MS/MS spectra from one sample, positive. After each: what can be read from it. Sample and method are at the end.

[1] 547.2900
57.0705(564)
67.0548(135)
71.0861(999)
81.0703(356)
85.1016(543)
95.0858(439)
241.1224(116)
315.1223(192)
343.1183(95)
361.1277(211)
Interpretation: By mass alone: 95.0858 C7H11+, 85.1016 C6H13+, 81.0703 C6H9+, 71.0861 C5H11+, 67.0548 C5H7+, 57.0705 C4H9+. No confident formula. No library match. RT 6.7 min.

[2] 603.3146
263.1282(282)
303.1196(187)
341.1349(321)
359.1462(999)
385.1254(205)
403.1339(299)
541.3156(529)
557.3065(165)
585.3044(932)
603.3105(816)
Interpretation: No confident formula. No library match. RT 6.7 min.

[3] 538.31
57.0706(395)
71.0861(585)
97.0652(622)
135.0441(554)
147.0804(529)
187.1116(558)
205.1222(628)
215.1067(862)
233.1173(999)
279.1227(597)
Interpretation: By mass alone: 97.0652 C6H9O+, 71.0861 C5H11+, 57.0706 C4H9+. No confident formula. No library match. RT 6.2 min.

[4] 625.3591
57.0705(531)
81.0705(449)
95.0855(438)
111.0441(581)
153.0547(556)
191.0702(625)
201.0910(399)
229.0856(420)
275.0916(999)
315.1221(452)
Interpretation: By mass alone: 153.0547 C8H9O3+, 111.0441 C6H7O2+, 95.0855 C7H11+, 81.0705 C6H9+, 57.0705 C4H9+. No confident formula. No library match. RT 6.6 min.

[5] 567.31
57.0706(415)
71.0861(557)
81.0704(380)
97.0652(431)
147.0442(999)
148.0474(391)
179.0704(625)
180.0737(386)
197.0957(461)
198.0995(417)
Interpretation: By mass alone: 97.0652 C6H9O+, 81.0704 C6H9+, 71.0861 C5H11+, 57.0706 C4H9+. No confident formula. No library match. RT 6.5 min.

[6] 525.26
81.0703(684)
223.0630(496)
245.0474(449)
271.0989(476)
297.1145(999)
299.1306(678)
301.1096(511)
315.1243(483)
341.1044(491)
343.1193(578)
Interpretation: By mass alone: 81.0703 C6H9+. No confident formula. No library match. RT 6.6 min.

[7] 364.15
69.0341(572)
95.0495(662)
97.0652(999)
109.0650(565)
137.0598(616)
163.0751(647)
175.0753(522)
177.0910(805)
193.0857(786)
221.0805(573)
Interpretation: By mass alone: 109.0650 C7H9O+, 97.0652 C6H9O+, 95.0495 C6H7O+, 69.0341 C4H5O+. No confident formula. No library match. RT 6.4 min.

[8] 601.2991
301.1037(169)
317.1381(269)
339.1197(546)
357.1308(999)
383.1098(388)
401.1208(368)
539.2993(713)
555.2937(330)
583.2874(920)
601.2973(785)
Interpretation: No confident formula. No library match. RT 6.4 min.

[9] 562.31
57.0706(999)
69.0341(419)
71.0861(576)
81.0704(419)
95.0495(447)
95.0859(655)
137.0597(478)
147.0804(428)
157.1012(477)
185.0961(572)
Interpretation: By mass alone: 157.1012 C12H13+, 95.0859 C7H11+, 95.0495 C6H7O+, 81.0704 C6H9+, 71.0861 C5H11+, 69.0341 C4H5O+, 57.0706 C4H9+. No confident formula. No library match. RT 6.5 min.

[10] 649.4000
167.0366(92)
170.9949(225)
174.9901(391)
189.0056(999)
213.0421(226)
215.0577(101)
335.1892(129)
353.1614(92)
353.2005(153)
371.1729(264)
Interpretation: Ion formula probably C40H55O7+. What was isolated is the M+2 isotope of that ion. RT 6.3 min.

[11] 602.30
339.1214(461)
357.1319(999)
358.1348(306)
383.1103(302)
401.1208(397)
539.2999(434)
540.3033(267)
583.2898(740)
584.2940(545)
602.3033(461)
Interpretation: Ion C31H46NaO10+, likely [M+Na]+ of C31H46O10; structure open. What was isolated is the M+1 isotope of that ion. RT 6.5 min.

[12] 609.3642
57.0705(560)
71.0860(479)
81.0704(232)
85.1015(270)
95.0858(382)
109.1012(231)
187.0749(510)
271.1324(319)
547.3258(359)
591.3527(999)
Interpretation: By mass alone: 109.1012 C8H13+, 95.0858 C7H11+, 85.1015 C6H13+, 81.0704 C6H9+, 71.0860 C5H11+, 57.0705 C4H9+. No confident formula. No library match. RT 6.4 min.

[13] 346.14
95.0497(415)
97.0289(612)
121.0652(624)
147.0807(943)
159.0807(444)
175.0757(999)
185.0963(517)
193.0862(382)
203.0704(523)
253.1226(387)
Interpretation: By mass alone: 121.0652 C8H9O+, 97.0289 C5H5O2+, 95.0497 C6H7O+. No confident formula. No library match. RT 6.2 min.

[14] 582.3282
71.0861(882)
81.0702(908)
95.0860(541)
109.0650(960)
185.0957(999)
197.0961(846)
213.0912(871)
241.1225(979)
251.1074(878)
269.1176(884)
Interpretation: By mass alone: 109.0650 C7H9O+, 95.0860 C7H11+, 81.0702 C6H9+, 71.0861 C5H11+. No confident formula. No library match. RT 6.5 min.

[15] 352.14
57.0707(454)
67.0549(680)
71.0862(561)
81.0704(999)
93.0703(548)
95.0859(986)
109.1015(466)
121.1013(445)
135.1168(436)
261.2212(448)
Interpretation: By mass alone: 135.1168 C10H15+, 121.1013 C9H13+, 109.1015 C8H13+, 95.0859 C7H11+, 93.0703 C7H9+, 81.0704 C6H9+, 71.0862 C5H11+, 67.0549 C5H7+, 57.0707 C4H9+. No confident formula. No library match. RT 6.5 min.

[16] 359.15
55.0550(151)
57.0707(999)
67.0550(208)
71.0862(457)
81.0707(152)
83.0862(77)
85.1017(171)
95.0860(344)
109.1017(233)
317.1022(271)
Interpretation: By mass alone: 109.1017 C8H13+, 95.0860 C7H11+, 85.1017 C6H13+, 83.0862 C6H11+, 81.0707 C6H9+, 71.0862 C5H11+, 67.0550 C5H7+, 55.0550 C4H7+. No confident formula. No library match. RT 6.5 min.

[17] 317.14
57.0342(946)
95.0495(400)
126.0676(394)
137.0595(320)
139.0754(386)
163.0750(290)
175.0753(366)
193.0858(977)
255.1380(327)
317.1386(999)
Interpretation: By mass alone: 95.0495 C6H7O+, 57.0342 C3H5O+. No confident formula. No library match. RT 6.2 min.

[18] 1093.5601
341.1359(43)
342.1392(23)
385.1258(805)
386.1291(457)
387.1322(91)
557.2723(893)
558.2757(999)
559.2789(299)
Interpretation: Ion formula C58H84NaO18+; adduct and structure open. What was isolated is the M+2 isotope of that ion. RT 6.2 min.

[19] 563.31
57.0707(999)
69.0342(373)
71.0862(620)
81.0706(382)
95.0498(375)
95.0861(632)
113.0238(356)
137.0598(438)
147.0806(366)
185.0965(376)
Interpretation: By mass alone: 113.0238 C5H5O3+, 95.0861 C7H11+, 95.0498 C6H7O+, 81.0706 C6H9+, 71.0862 C5H11+, 69.0342 C4H5O+, 57.0707 C4H9+. No confident formula. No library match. RT 6.5 min.

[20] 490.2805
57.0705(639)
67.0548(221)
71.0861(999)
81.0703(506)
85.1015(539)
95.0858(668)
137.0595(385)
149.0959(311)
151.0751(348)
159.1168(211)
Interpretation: By mass alone: 159.1168 C12H15+, 95.0858 C7H11+, 85.1015 C6H13+, 81.0703 C6H9+, 71.0861 C5H11+, 67.0548 C5H7+, 57.0705 C4H9+. No confident formula. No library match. RT 6.6 min.

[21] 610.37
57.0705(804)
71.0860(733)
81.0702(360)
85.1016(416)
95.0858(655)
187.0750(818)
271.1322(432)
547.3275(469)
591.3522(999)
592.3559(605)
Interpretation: By mass alone: 95.0858 C7H11+, 85.1016 C6H13+, 81.0702 C6H9+, 71.0860 C5H11+, 57.0705 C4H9+. No confident formula. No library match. RT 6.4 min.

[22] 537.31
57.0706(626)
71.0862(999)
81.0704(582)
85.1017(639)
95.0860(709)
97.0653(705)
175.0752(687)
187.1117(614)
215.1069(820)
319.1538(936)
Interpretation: By mass alone: 97.0653 C6H9O+, 95.0860 C7H11+, 85.1017 C6H13+, 81.0704 C6H9+, 71.0862 C5H11+, 57.0706 C4H9+. No confident formula. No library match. RT 6.3 min.

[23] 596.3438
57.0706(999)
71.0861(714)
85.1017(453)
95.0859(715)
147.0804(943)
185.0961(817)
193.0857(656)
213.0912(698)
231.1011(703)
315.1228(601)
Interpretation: By mass alone: 95.0859 C7H11+, 85.1017 C6H13+, 71.0861 C5H11+, 57.0706 C4H9+. No confident formula. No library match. RT 6.5 min.

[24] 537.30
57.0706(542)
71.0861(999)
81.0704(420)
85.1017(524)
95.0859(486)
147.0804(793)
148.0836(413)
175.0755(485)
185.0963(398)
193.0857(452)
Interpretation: By mass alone: 95.0859 C7H11+, 85.1017 C6H13+, 81.0704 C6H9+, 71.0861 C5H11+, 57.0706 C4H9+. No confident formula. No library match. RT 6.2 min.

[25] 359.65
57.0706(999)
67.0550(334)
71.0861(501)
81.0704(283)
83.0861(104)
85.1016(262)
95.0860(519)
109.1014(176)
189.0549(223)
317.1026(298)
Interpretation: By mass alone: 109.1014 C8H13+, 95.0860 C7H11+, 85.1016 C6H13+, 83.0861 C6H11+, 81.0704 C6H9+, 71.0861 C5H11+, 67.0550 C5H7+, 57.0706 C4H9+. No confident formula. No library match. RT 6.5 min.

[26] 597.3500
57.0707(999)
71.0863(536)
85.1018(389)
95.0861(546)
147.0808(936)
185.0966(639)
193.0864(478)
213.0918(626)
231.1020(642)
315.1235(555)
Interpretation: By mass alone: 95.0861 C7H11+, 85.1018 C6H13+, 71.0863 C5H11+. No confident formula. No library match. RT 6.5 min.

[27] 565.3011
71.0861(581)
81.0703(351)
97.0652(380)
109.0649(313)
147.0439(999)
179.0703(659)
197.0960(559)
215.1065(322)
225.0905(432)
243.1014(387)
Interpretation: By mass alone: 109.0649 C7H9O+, 97.0652 C6H9O+, 81.0703 C6H9+, 71.0861 C5H11+. No confident formula. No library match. RT 6.5 min.

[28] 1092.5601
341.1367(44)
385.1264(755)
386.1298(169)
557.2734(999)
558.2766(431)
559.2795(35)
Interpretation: Ion formula C58H84NaO18+; adduct and structure open. What was isolated is the M+1 isotope of that ion. RT 6.2 min.

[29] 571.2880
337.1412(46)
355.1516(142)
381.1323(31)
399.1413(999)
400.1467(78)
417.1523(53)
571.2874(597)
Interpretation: No confident formula. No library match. RT 6.7 min.

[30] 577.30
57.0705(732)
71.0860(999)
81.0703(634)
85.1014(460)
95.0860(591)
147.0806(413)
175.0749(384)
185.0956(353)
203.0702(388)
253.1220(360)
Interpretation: By mass alone: 95.0860 C7H11+, 85.1014 C6H13+, 81.0703 C6H9+, 71.0860 C5H11+, 57.0705 C4H9+. No confident formula. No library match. RT 6.6 min.

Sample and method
Source: Euphorbiaceae
Instrument: Q-Exactive Plus
Preparation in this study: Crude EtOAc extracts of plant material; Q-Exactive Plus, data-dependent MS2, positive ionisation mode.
Sample metadata: material: plant crude extract; method: Q-Exactive Plus, ddMS2, positive mode; setting: New Caledonia; extract: ethyl acetate
Dataset: New Caledonian Euphorbiaceae part1
Tags: euphorbiaceae, new-caledonia
Repository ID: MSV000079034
